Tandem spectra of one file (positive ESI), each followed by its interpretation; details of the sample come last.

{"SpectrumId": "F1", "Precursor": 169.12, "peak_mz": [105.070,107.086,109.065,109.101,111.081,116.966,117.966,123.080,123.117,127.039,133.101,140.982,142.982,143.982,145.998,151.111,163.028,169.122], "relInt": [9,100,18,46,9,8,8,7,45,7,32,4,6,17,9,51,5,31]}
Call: Not annotated. Elutes at 4.5 min.

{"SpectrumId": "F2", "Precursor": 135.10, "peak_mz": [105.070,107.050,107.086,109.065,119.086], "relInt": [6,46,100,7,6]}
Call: Unassigned. Elutes at 4.6 min.

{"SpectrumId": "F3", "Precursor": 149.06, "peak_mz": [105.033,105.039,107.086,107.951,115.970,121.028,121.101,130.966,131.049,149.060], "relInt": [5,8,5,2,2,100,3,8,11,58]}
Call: No annotation. Elutes at 4.6 min.

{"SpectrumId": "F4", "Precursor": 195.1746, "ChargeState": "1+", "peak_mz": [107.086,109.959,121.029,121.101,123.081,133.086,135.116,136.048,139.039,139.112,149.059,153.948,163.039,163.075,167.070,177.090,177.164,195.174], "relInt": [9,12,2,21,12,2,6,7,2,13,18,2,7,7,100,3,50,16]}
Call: By mass alone: 121.101 C9H13+, 107.086 C8H11+. Elutes at 4.9 min.

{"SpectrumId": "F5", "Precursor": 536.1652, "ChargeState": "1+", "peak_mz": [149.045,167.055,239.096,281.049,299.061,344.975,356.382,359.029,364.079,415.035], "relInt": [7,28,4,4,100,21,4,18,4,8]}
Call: Likely siloxane background ion. Elutes at 5.0 min.

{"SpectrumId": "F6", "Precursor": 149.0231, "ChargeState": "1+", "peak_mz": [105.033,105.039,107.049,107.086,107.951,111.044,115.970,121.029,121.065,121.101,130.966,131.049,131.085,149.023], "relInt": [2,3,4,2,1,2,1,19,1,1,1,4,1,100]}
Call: Unassigned. Elutes at 5.0 min.

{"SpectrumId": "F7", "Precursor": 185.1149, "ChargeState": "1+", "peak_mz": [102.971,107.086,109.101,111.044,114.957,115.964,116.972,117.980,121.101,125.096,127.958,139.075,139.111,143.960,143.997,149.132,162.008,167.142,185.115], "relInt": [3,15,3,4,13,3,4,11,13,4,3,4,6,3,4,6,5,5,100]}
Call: No confident match or formula. Elutes at 5.0 min.

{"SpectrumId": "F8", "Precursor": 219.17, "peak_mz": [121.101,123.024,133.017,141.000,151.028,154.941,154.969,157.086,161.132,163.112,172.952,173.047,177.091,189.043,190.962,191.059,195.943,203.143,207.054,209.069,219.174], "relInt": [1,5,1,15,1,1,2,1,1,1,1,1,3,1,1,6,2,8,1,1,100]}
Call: No confident match or formula. Elutes at 5.2 min.

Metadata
MS platform: qExactive
Method: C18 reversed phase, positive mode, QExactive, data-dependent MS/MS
Run type: blank
Dataset: Fermentation Festival Samples GNPS
